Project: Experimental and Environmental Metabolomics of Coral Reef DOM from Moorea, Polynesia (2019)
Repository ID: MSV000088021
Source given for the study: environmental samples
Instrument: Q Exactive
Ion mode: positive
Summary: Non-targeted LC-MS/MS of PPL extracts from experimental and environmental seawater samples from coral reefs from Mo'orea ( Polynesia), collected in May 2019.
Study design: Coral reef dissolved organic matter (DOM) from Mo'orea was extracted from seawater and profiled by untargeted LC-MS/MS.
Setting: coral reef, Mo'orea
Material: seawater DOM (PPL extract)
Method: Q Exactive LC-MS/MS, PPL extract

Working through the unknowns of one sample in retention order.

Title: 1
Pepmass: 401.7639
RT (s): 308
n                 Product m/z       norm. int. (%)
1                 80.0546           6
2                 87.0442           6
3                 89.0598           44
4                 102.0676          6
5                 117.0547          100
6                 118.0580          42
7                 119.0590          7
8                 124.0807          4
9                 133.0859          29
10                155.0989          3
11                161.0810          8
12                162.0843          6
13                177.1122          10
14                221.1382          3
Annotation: Low-mass fragments fit 161.0810 C7H13O4+, 133.0859 C6H13O3+, 117.0547 C5H9O3+, 89.0598 C4H9O2+, 87.0442 C4H7O2+. Formula: undetermined. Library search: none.

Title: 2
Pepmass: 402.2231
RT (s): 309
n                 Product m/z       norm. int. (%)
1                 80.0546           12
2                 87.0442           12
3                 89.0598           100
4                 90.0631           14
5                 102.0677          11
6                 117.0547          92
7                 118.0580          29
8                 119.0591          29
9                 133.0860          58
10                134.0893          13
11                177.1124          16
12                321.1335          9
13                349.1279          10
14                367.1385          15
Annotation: Low-mass fragments fit 133.0860 C6H13O3+, 117.0547 C5H9O3+, 89.0598 C4H9O2+, 87.0442 C4H7O2+. Formula: undetermined. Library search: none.

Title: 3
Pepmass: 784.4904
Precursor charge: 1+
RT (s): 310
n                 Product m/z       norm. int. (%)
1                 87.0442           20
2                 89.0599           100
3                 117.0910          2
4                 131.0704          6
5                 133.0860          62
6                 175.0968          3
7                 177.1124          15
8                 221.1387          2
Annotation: Likely HO-PEG17-OH, OCCOCCOCCOCCOCCOCCOCCOCCOCCOCCOCCOCCOCCOCCOCCOCCOCCO (C34H70O18, [M+NH4]+). Confidence 0.87.
Structure candidates for C34H70O18 [M+NH4]+, most likely first: HO-PEG17-OH, OCCOCCOCCOCCOCCOCCOCCOCCOCCOCCOCCOCCOCCOCCOCCOCCOCCO, p=0.87; something else, p=0.13
Fragment ions: m/z 87.0442 C4H7O2+; m/z 89.0599 C4H9O2+ (piece *CCOCCO); m/z 131.0704 C6H11O3+; m/z 133.0860 C6H13O3+ (piece *CCOCCOCCO); m/z 177.1124 C8H17O4+ (piece *CCOCCOCCOCCO)

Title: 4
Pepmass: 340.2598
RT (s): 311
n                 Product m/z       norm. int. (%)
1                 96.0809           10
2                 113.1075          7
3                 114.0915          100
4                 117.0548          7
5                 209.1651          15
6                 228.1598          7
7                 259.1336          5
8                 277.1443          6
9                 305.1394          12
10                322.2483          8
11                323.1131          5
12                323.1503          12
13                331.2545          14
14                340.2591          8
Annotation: C18H34N3O3+; most likely C18H33N3O3 as [M+H]+. No structure assigned. Confidence 0.89.
Structure candidates for C18H33N3O3 [M+H]+, most likely first: O=C1CCCCCNC(=O)CCCCCNC(=O)CCCCCN1, p=0.25; something else, p=0.75
Fragment ions: m/z 96.0809 C6H10N+; m/z 113.1075 C6H13N2+; m/z 114.0915 C6H12NO+; m/z 117.0548 C5H9O3+; m/z 209.1651 C12H21N2O+; m/z 228.1598 C12H22NO3+; m/z 322.2483 C18H32N3O2+ (loss of H2O); m/z 340.2591 precursor

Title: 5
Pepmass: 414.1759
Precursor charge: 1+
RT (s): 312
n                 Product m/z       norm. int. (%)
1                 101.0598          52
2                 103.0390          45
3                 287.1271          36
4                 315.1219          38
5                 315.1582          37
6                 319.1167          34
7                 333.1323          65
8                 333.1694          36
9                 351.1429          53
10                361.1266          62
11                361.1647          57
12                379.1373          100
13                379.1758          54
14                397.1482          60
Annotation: C19H28NO9+; most likely C19H24O9 as [M+NH4]+. No structure assigned.

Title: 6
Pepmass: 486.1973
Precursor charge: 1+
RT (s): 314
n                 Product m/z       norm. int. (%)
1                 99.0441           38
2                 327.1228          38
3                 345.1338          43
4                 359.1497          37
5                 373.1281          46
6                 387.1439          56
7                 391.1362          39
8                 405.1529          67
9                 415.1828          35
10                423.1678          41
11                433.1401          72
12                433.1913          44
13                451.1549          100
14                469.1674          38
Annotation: Composition C22H32NO11+; not identified further. A better scan would help confirm this. Confidence 0.98.
Fragment ions: m/z 99.0441 C5H7O2+; m/z 327.1228 C19H19O5+; m/z 345.1338 C19H21O6+; m/z 359.1497 C20H23O6+; m/z 373.1281 C20H21O7+; m/z 387.1439 C21H23O7+ (loss of CH9NO4); m/z 415.1828 C19H29NO9+•

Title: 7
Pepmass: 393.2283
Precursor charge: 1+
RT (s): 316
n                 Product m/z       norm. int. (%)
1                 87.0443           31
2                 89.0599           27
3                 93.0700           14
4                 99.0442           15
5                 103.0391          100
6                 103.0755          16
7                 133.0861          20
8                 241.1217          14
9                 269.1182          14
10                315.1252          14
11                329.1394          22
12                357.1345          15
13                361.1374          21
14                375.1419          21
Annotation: Low-mass fragments fit 133.0861 C6H13O3+, 103.0755 C5H11O2+, 103.0391 C4H7O3+, 99.0442 C5H7O2+, 93.0700 C7H9+, 89.0599 C4H9O2+, 87.0443 C4H7O2+. Ranked ion formulas (unconfirmed): C22H33O6+ 0.09. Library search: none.

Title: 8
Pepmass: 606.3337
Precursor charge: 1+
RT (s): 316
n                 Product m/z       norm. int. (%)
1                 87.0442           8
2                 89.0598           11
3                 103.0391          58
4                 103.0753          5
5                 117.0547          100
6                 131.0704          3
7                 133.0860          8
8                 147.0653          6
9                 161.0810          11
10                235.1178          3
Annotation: Likely COC(=O)COCCOCCOCCOCCOCCOCCOCCOCCOCCOCCOCC(=O)O (C25H48O15, [M+NH4]+). Confidence 0.71.
Structure candidates for C25H48O15 [M+NH4]+, most likely first: COC(=O)COCCOCCOCCOCCOCCOCCOCCOCCOCCOCCOCC(=O)O, p=0.71; something else, p=0.29
Fragment ions: m/z 87.0442 C4H7O2+; m/z 89.0598 C4H9O2+; m/z 103.0391 C4H7O3+; m/z 103.0753 C5H11O2+; m/z 117.0547 C5H9O3+ (piece *CCOCC(=O)OC); m/z 133.0860 C6H13O3+; m/z 147.0653 C6H11O4+; m/z 161.0810 C7H13O4+ (piece *CCOCCOCC(=O)OC)

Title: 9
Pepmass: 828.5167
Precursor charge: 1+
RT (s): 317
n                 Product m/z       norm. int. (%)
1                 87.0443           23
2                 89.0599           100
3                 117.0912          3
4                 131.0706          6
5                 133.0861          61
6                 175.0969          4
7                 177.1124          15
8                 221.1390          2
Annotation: Likely OCCOCCOCCOCCOCCOCCOCCOCCOCCOCCOCCOCCOCCOCCOCCOCCOCCOCCO (C36H74O19, [M+NH4]+). Confidence 0.70.
Structure candidates for C36H74O19 [M+NH4]+, most likely first: OCCOCCOCCOCCOCCOCCOCCOCCOCCOCCOCCOCCOCCOCCOCCOCCOCCOCCO, p=0.70; something else, p=0.30
Fragment ions: m/z 87.0443 C4H7O2+; m/z 89.0599 C4H9O2+ (piece *CCOCCO); m/z 131.0706 C6H11O3+; m/z 133.0861 C6H13O3+ (piece *CCOCCOCCO); m/z 177.1124 C8H17O4+ (piece *CCOCCOCCOCCO)

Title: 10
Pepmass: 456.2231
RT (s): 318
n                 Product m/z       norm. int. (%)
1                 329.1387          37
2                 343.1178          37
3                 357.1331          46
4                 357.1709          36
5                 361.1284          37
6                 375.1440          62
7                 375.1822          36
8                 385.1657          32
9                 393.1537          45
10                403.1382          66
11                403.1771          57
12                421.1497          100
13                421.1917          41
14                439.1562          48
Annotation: C22H34NO9+; most likely C22H30O9 as [M+NH4]+. No structure assigned.

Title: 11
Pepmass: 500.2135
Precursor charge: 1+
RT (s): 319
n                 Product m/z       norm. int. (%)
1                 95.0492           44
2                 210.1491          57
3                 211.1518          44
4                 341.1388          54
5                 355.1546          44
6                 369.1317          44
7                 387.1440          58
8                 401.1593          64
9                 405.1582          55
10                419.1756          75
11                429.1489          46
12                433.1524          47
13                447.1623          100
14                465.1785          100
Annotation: Composition C23H34NO11+; not identified further. Confidence 1.00.
Fragment ions: m/z 95.0492 C6H7O+; m/z 210.1491 C12H20NO2+; m/z 341.1388 C20H21O5+; m/z 355.1546 C21H23O5+; m/z 387.1440 C21H23O7+; m/z 401.1593 C22H25O7+ (loss of CH9NO4)

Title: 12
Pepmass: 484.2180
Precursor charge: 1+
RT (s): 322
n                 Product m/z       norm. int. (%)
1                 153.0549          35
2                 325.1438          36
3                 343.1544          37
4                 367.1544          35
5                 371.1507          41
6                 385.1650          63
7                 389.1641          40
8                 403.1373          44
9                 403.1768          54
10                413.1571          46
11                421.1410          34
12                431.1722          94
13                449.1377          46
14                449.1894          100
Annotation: C23H34NO10+; most likely C23H30O10 as [M+NH4]+. No structure assigned.

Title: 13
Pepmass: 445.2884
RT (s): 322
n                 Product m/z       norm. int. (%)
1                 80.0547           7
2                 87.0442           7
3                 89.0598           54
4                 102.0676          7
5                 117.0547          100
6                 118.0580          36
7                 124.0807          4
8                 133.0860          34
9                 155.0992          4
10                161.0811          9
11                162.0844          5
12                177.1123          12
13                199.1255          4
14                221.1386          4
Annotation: Low-mass fragments fit 161.0811 C7H13O4+, 133.0860 C6H13O3+, 117.0547 C5H9O3+, 89.0598 C4H9O2+, 87.0442 C4H7O2+. Formula: undetermined. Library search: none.

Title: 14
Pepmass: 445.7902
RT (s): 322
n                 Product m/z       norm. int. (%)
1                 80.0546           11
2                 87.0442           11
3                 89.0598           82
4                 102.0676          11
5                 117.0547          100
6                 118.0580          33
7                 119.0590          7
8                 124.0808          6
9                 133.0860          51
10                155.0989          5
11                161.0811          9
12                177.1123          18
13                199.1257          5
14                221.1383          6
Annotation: Low-mass fragments fit 161.0811 C7H13O4+, 133.0860 C6H13O3+, 117.0547 C5H9O3+, 89.0598 C4H9O2+, 87.0442 C4H7O2+. Formula: undetermined. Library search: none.

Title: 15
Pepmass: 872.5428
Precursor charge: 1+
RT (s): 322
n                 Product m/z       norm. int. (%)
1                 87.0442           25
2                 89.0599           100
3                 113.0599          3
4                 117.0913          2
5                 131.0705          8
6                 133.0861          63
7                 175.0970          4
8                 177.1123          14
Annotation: Likely OCCOCCOCCOCCOCCOCCOCCOCCOCCOCCOCCOCCOCCOCCOCCOCCOCCOCCOCCO (C38H78O20, [M+NH4]+). Confidence 0.73.
Structure candidates for C38H78O20 [M+NH4]+, most likely first: OCCOCCOCCOCCOCCOCCOCCOCCOCCOCCOCCOCCOCCOCCOCCOCCOCCOCCOCCO, p=0.73; something else, p=0.27
Fragment ions: m/z 87.0442 C4H7O2+; m/z 89.0599 C4H9O2+ (piece *CCOCCO); m/z 131.0705 C6H11O3+; m/z 133.0861 C6H13O3+ (piece *CCOCCOCCO); m/z 175.0970 C8H15O4+; m/z 177.1123 C8H17O4+ (piece *CCOCCOCCOCCO)

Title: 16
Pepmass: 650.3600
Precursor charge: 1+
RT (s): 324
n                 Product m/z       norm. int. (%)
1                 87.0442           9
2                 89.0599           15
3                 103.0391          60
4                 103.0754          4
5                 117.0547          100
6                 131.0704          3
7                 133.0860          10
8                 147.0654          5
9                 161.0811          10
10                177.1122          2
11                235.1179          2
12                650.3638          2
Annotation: Likely COC(=O)COCCOCCOCCOCCOCCOCCOCCOCCOCCOCCOCCOCC(=O)O (C27H52O16, [M+NH4]+). Confidence 0.71.
Structure candidates for C27H52O16 [M+NH4]+, most likely first: COC(=O)COCCOCCOCCOCCOCCOCCOCCOCCOCCOCCOCCOCC(=O)O, p=0.71; something else, p=0.29
Fragment ions: m/z 87.0442 C4H7O2+; m/z 89.0599 C4H9O2+; m/z 103.0391 C4H7O3+; m/z 103.0754 C5H11O2+; m/z 117.0547 C5H9O3+ (piece *CCOCC(=O)OC); m/z 133.0860 C6H13O3+; m/z 147.0654 C6H11O4+; m/z 161.0811 C7H13O4+ (piece *CCOCCOCC(=O)OC); m/z 650.3638 precursor

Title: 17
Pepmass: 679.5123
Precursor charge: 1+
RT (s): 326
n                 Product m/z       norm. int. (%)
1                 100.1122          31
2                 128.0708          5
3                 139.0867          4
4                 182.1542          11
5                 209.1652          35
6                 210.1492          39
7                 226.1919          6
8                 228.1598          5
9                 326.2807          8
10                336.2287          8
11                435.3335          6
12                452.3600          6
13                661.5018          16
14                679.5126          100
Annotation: Tentatively O=C1CCCCC(=O)NCCCCCCNC(=O)CCCCC(=O)NCCCCCCNC(=O)CCCCC(=O)NCCCCCCN1 or a related isomer (C36H66N6O6, [M+H]+). Confidence 0.51.
Structure candidates for C36H66N6O6 [M+H]+, most likely first: O=C1CCCCC(=O)NCCCCCCNC(=O)CCCCC(=O)NCCCCCCNC(=O)CCCCC(=O)NCCCCCCN1, p=0.35; something else, p=0.65
Fragment ions: m/z 100.1122 C6H14N+; m/z 128.0708 C6H10NO2+; m/z 139.0867 C7H11N2O+; m/z 182.1542 C11H20NO+; m/z 209.1652 C12H21N2O+; m/z 210.1492 C12H20NO2+; m/z 226.1919 C12H24N3O+; m/z 228.1598 C12H22NO3+; m/z 326.2807 C18H36N3O2+; m/z 336.2287 C18H30N3O3+; m/z 435.3335 C24H43N4O3+; m/z 452.3600 C24H46N5O3+; m/z 661.5018 C36H65N6O5+ (loss of H2O); m/z 679.5126 precursor

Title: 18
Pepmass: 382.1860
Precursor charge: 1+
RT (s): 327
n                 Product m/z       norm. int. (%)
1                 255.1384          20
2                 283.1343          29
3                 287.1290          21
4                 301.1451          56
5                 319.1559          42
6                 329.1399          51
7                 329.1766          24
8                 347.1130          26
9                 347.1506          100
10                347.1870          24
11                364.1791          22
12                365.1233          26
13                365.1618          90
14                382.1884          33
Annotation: C19H28NO7+; most likely C19H24O7 as [M+NH4]+. No structure assigned.

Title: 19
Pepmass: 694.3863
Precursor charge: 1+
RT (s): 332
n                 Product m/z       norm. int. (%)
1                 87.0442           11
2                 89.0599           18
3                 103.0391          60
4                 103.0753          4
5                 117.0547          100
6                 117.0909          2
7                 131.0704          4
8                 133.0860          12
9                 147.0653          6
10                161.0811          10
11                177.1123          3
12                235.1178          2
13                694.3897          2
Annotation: [M+NH4]+ of C29H56O17; best candidate, uncertain: COC(=O)COCCOCCOCCOCCOCCOCCOCCOCCOCCOCCOCCOCCOCC(=O)O. Confidence 0.62.
Structure candidates for C29H56O17 [M+NH4]+, most likely first: COC(=O)COCCOCCOCCOCCOCCOCCOCCOCCOCCOCCOCCOCCOCC(=O)O, p=0.62; something else, p=0.38
Fragment ions: m/z 87.0442 C4H7O2+; m/z 89.0599 C4H9O2+; m/z 103.0391 C4H7O3+; m/z 117.0547 C5H9O3+; m/z 133.0860 C6H13O3+; m/z 147.0653 C6H11O4+; m/z 161.0811 C7H13O4+; m/z 694.3897 precursor

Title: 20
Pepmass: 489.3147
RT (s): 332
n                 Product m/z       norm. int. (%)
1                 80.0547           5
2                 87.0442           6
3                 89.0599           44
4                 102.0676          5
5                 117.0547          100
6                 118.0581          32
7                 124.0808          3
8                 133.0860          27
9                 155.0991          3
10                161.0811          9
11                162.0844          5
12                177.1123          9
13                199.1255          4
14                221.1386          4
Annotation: Low-mass fragments fit 161.0811 C7H13O4+, 133.0860 C6H13O3+, 117.0547 C5H9O3+, 89.0599 C4H9O2+, 87.0442 C4H7O2+. Formula: undetermined. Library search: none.

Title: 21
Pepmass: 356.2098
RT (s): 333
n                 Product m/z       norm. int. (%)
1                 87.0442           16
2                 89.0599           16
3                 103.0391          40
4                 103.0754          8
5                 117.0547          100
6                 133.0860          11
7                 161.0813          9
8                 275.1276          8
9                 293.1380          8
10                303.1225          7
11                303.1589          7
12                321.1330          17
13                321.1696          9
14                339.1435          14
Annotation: Low-mass fragments fit 133.0860 C6H13O3+, 117.0547 C5H9O3+, 103.0754 C5H11O2+, 103.0391 C4H7O3+, 89.0599 C4H9O2+, 87.0442 C4H7O2+. Formula: undetermined. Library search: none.

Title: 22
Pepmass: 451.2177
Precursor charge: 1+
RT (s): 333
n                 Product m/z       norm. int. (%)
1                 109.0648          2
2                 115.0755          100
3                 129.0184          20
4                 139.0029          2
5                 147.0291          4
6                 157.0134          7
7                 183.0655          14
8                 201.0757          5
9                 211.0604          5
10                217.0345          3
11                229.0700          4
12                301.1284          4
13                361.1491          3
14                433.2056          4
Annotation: C20H35O11+; most likely C20H34O11 as [M+H]+. No structure assigned. Class: Carboxylic acids and derivatives. Confidence 0.79.
Fragment ions: m/z 115.0755 C6H11O2+; m/z 129.0184 C5H5O4+; m/z 157.0134 C6H5O5+; m/z 183.0655 C9H11O4+; m/z 201.0757 C9H13O5+; m/z 211.0604 C10H11O5+; m/z 229.0700 C10H13O6+; m/z 301.1284 C14H21O7+

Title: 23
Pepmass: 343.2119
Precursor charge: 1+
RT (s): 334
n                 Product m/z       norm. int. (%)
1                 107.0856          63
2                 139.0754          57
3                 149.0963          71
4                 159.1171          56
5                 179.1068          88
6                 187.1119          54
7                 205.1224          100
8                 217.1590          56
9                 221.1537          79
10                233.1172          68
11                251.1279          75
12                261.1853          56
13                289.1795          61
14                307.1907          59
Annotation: C18H31O6+; most likely C18H30O6 as [M+H]+. No structure assigned. Confidence 0.90.
Fragment ions: m/z 107.0856 C8H11+; m/z 139.0754 C8H11O2+; m/z 149.0963 C10H13O+; m/z 159.1171 C12H15+; m/z 179.1068 C11H15O2+; m/z 187.1119 C13H15O+; m/z 217.1590 C15H21O+; m/z 221.1537 C14H21O2+; m/z 261.1853 C17H25O2+ (loss of CH6O4); m/z 289.1795 C18H25O3+ (loss of 3 H2O); m/z 307.1907 C18H27O4+ (loss of 2 H2O)

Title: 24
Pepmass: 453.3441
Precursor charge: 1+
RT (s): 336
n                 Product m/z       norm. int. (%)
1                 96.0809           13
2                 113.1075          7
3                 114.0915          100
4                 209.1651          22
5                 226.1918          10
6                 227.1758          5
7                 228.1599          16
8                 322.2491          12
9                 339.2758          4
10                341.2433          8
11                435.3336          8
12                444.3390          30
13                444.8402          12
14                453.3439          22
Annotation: [M+H]+ of C24H44N4O4; best candidate, uncertain: O=C1CCCCCNC(=O)CCCCCNC(=O)CCCCCNC(=O)CCCCCN1. Confidence 0.55.
Structure candidates for C24H44N4O4 [M+H]+, most likely first: O=C1CCCCCNC(=O)CCCCCNC(=O)CCCCCNC(=O)CCCCCN1, p=0.55; something else, p=0.45
Fragment ions: m/z 96.0809 C6H10N+; m/z 113.1075 C6H13N2+; m/z 114.0915 C6H12NO+; m/z 209.1651 C12H21N2O+; m/z 226.1918 C12H24N3O+; m/z 227.1758 C12H23N2O2+; m/z 228.1599 C12H22NO3+; m/z 322.2491 C18H32N3O2+; m/z 339.2758 C18H35N4O2+; m/z 341.2433 C18H33N2O4+; m/z 435.3336 C24H43N4O3+ (loss of H2O); m/z 453.3439 precursor

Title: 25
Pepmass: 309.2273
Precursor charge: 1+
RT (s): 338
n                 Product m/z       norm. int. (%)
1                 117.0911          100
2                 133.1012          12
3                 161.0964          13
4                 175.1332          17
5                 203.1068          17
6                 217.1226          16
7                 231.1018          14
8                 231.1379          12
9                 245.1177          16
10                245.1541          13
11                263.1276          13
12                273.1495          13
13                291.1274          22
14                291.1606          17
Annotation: C15H33O6+; most likely C15H32O6 as [M+H]+. No structure assigned. A better scan would help confirm this. Confidence 0.93.
Fragment ions: m/z 117.0911 C6H13O2+; m/z 133.1012 C10H13+; m/z 161.0964 C11H13O+; m/z 175.1332 C9H19O3+

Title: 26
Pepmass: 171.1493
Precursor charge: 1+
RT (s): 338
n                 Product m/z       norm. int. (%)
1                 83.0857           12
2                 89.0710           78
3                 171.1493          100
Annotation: C9H19N2O+; most likely C9H18N2O as [M+H]+. No structure assigned. Confidence 0.93.
Structure candidates for C9H18N2O [M+H]+, most likely first: 2-amino-N-cyclohexylpropanamide, CC(N)C(=O)NC1CCCCC1, p=0.08; 2-(methylamino)-N-(1-methylcyclopentyl)acetamide, CNCC(=O)NC1(C)CCCC1, p=0.04; 1-Cyclohexyl-3-ethylurea, CCNC(=O)NC1CCCCC1, p=0.04; something else, p=0.84
Fragment ions: m/z 83.0857 C6H11+ (loss of C3H8N2O); m/z 89.0710 C3H9N2O+ (loss of C6H10); m/z 171.1493 precursor

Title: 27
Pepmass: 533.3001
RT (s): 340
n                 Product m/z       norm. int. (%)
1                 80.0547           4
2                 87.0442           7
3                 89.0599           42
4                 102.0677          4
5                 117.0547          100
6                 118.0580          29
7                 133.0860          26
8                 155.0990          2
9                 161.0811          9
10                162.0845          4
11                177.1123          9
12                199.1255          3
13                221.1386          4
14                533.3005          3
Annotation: Tentative composition C22H46NO13+. What was isolated is the M+1 isotope of that ion. Confidence 0.65.

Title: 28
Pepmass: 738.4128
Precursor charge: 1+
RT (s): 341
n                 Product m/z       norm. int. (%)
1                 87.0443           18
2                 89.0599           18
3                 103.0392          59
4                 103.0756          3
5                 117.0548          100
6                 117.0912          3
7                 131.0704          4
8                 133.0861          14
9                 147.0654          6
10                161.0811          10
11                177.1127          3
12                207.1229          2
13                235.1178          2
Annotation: [M+NH4]+ of C31H60O18; best candidate, uncertain: COC(=O)COCCOCCOCCOCCOCCOCCOCCOCCOCCOCCOCCOCCOCCOCC(=O)O. Confidence 0.54.
Structure candidates for C31H60O18 [M+NH4]+, most likely first: COC(=O)COCCOCCOCCOCCOCCOCCOCCOCCOCCOCCOCCOCCOCCOCC(=O)O, p=0.54; something else, p=0.46
Fragment ions: m/z 87.0443 C4H7O2+; m/z 89.0599 C4H9O2+; m/z 103.0392 C4H7O3+; m/z 117.0548 C5H9O3+; m/z 131.0704 C6H11O3+; m/z 133.0861 C6H13O3+; m/z 147.0654 C6H11O4+; m/z 161.0811 C7H13O4+

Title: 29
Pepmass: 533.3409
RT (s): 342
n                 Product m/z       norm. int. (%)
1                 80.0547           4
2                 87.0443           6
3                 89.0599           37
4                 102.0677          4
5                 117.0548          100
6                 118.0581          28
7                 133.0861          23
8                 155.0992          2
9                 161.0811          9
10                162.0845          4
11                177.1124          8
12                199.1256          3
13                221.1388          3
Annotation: Low-mass fragments fit 161.0811 C7H13O4+, 133.0861 C6H13O3+, 117.0548 C5H9O3+, 89.0599 C4H9O2+, 87.0443 C4H7O2+. Formula: undetermined. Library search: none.
